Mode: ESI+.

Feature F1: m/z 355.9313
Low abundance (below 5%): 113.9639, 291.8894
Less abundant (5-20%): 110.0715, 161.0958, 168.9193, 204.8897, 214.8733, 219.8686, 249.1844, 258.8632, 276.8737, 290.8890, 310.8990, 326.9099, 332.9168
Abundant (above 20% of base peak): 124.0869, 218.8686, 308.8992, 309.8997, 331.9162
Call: Likely inorganic or metal-containing ion. tR 7.7 min.

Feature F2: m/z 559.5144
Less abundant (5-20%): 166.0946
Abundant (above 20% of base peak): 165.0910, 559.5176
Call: Tentatively N-[2-(hexadecanoylamino)ethyl]hexadecanamide, CCCCCCCCCCCCCCCC(=O)NCCNC(=O)CCCCCCCCCCCCCCC or a related isomer (C34H68N2O2, [M+Na]+). Class: Fatty Acyls. Another ion of the same compound would help confirm this. tR 6.0 min.
Assigned peaks: m/z 165.0910 C10H13O2+; m/z 559.5176 C34H68N2NaO2+ (precursor)

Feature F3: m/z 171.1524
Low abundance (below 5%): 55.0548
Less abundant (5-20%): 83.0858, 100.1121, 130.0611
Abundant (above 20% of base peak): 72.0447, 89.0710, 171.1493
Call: No formula scored well. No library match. tR 5.9 min.

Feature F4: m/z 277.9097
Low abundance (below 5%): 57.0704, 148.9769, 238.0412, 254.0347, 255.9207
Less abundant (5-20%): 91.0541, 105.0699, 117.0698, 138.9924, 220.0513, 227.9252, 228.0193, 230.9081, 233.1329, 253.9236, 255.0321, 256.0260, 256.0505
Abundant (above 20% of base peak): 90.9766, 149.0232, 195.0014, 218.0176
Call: No formula scored well. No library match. tR 7.7 min.

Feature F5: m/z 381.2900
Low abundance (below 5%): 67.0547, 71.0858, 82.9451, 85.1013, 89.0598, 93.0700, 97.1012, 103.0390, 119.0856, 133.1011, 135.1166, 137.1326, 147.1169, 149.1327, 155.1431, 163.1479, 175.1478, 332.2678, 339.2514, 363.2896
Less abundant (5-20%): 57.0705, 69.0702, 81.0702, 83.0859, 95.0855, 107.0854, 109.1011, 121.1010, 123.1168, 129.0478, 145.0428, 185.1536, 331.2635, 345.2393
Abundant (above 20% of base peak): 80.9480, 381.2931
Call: Low-mass fragments fit 163.1479 C12H19+, 149.1327 C11H17+, 147.1169 C11H15+, 137.1326 C10H17+, 135.1166 C10H15+, 133.1011 C10H13+, 123.1168 C9H15+, 119.0856 C9H11+, 109.1011 C8H13+, 107.0854 C8H11+, 103.0390 C4H7O3+, 97.1012 C7H13+, 95.0855 C7H11+, 93.0700 C7H9+, 89.0598 C4H9O2+, 85.1013 C6H13+, 83.0859 C6H11+, 81.0702 C6H9+, 71.0858 C5H11+, 69.0702 C5H9+, 67.0547 C5H7+, 57.0705 C4H9+. No formula scored well. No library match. tR 5.4 min.

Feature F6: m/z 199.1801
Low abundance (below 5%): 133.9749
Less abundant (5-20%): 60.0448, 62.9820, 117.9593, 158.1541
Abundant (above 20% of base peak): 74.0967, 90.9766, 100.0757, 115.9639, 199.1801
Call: Tentative composition C11H23N2O+. tR 7.5 min.

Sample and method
Organism or sample type: Rattus norvegicus
Instrument: Q Exactive
Preparation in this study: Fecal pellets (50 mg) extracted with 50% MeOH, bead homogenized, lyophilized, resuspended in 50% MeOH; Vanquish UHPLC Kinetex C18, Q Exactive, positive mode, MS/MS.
Material: feces
Dataset: ONR RatStudy
